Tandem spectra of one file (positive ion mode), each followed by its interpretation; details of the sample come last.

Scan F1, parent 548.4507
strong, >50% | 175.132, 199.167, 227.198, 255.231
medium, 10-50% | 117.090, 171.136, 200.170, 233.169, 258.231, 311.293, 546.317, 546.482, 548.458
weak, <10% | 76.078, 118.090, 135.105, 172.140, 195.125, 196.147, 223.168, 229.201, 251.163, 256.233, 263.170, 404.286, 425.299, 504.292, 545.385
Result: Best ion formula, uncertain: C30H62NO7+. A better scan would help confirm this. Estimated probability 0.81. It comes off at 528 s.
Fragment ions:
- 117.090 = C6H13O2+
- 171.136 = C10H19O2+
- 175.132 = C9H19O3+
- 223.168 = C14H23O2+
- 227.198 = C14H27O2+
- 251.163 = C15H23O3+
- 255.231 = C16H31O2+
- 311.293 = C20H39O2+

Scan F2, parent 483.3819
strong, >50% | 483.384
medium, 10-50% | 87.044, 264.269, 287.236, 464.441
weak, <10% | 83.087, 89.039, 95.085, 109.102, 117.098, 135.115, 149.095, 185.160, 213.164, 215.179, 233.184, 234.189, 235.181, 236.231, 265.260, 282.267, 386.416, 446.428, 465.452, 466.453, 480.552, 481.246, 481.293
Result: Best ion formula, uncertain: C32H51O3+. A better scan would help confirm this. It comes off at 530 s.

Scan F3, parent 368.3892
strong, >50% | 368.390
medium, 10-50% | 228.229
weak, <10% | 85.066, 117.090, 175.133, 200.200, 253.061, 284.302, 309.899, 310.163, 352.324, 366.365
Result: Best ion formula, uncertain: C24H50NO+. It comes off at 533 s.

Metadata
Sample origin: Homo sapiens
Mass spectrometer: maXis
Study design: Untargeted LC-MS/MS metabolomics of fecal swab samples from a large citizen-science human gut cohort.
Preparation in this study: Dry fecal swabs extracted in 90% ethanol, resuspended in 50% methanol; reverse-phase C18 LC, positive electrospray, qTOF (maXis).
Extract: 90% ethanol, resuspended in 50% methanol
Clinical group: unhealthy (not otherwise specified)
Material: feces
Study: AmericanGut3K dataset
Accession: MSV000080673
